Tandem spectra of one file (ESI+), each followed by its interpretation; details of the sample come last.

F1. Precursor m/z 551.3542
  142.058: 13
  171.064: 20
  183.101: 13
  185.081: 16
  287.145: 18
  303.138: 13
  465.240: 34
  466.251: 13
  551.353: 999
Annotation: Tentative composition C31H51O8+. A better scan would help confirm this. RT 507 s.

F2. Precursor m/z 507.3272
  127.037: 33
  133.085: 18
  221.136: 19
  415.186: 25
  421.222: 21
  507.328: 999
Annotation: Tentative composition C29H47O7+. A better scan would help confirm this. RT 507 s.

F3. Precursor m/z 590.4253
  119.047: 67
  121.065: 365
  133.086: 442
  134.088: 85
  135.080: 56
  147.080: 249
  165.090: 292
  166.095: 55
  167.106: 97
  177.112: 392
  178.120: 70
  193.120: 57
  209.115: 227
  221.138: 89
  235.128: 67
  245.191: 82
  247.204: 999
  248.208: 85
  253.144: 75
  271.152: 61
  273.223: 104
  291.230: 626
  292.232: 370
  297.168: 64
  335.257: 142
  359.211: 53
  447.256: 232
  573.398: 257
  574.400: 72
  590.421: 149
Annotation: Losses from the precursor: NH3 to 573.398. Fragment formulas: 573.398 C31H57O9+, 291.230 C19H31O2+, 247.204 C17H27O+, 165.090 C10H13O2+, 147.080 C10H11O+, 121.065 C8H9O+. Tentatively CCCCCCCCCc1ccc(OCCOCCOCCOCCOCCOCCOCCOCCO)cc1 or a related isomer (C31H56O9, [M+NH4]+). RT 508 s.
Ranked candidates for C31H56O9 [M+NH4]+: CCCCCCC(C)(C)c1ccc(OCCOCCOCCOCCOCCOCCOCCOCCO)cc1 19%; CCCCCCCCCc1ccc(OCCOCCOCCOCCOCCOCCOCCOCCO)cc1 19%; not listed 62%

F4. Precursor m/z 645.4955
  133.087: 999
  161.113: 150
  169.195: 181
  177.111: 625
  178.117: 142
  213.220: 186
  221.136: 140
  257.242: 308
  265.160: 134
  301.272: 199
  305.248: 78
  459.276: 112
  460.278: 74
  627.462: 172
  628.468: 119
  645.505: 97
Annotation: Losses from the precursor: NH3 to 628.468. By mass alone: 169.195 C12H25+. Formula: undetermined. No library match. RT 519 s.

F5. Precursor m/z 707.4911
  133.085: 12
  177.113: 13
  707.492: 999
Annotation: Tentatively CCCCCCCCCCCCCOCCOCCOCCOCCOCCOCCOCCOCCOCCOCCOCCO or a related isomer (C35H72O12, [M+Na]+). Likely class: Organooxygen compounds. Another ion of the same compound would help confirm this. RT 543 s.

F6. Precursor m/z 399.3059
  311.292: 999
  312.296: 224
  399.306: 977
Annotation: Tentatively 2-[2-[2-(2-tridecan-7-yloxyethoxy)ethoxy]ethoxy]ethanol, CCCCCCC(CCCCCC)OCCOCCOCCOCCO or a related isomer (C21H44O5, [M+Na]+). Another ion of the same compound would help confirm this. RT 548 s.

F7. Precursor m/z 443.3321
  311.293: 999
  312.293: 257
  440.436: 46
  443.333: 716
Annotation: Losses from the precursor: C5H8O4 to 311.293. Ion C23H48NaO6+, likely [M+Na]+ of C23H48O6; structure open. Another ion of the same compound would help confirm this. RT 564 s.

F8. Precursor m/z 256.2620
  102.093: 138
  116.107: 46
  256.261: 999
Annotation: The ion is C16H34NO+. A better scan would help confirm this. RT 567 s.

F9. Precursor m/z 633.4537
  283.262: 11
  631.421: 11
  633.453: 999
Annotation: Ion C32H66NaO10+, likely [M+Na]+ of C32H66O10; structure open. Another ion of the same compound would help confirm this. RT 574 s.

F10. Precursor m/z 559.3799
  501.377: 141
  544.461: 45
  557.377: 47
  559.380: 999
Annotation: Tentative composition C28H56NaO9+. A better scan would help confirm this. RT 577 s.

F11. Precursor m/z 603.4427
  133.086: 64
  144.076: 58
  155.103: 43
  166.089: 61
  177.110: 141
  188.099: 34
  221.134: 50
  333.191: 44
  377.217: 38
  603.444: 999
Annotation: Ion C31H64NaO9+, likely [M+Na]+ of C31H64O9; structure open. RT 600 s.

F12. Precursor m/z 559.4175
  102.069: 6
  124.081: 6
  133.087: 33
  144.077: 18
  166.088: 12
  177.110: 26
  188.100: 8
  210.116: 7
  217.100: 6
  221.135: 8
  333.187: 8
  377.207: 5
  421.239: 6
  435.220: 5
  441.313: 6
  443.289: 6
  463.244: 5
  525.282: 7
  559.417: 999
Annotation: Ion C29H60NaO8+, likely [M+Na]+ of C29H60O8; structure open. RT 607 s.
Ranked candidates for C29H60O8 [M+Na]+: CCCCCCCCCCCCCOCCOCCOCCOCCOCCOCCOCCOCC 36%; CCCCCCCCCCCCCCCOCCOCCOCCOCCOCCOCCOCCO 15%; CCCCCCCCCCCCOCCOCCOCCOCCOCCCCCOCCOCCO 4%; not listed 45%

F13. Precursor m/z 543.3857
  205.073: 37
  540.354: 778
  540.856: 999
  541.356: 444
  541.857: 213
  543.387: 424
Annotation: The ion is C28H56NaO8+. Another ion of the same compound would help confirm this. Some main peaks are unassigned, so the spectrum may be mixed. RT 608 s.

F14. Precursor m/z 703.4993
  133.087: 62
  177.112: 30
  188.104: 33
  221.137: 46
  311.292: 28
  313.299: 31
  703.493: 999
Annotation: Tentatively CCCCCCCCCCCCCCCCCC(=O)OCCOCCOCCOCCOCCOCCOCCOCCOCCO or a related isomer (C36H72O11, [M+Na]+). Another ion of the same compound would help confirm this. RT 648 s.

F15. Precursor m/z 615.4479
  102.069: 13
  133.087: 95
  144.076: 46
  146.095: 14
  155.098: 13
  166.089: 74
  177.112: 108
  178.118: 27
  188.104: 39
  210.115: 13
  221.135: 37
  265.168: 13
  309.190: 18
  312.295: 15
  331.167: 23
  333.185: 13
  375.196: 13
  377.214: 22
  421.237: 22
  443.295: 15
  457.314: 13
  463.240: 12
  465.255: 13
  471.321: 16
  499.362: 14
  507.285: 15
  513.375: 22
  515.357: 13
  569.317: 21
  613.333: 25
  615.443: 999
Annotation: Tentatively CCCCCCCCCCCCCCCCCC(=O)OCCOCCOCCOCCOCCOCCOCCO or a related isomer (C32H64O9, [M+Na]+). Likely class: Fatty Acyls. Another ion of the same compound would help confirm this. RT 653 s.

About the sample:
Source given for the study: Homo sapiens
Acquired on: maXis
Health: no asthma
Material: child mattress dust
Data set: Mattress Dust
Tags: asthma
MassIVE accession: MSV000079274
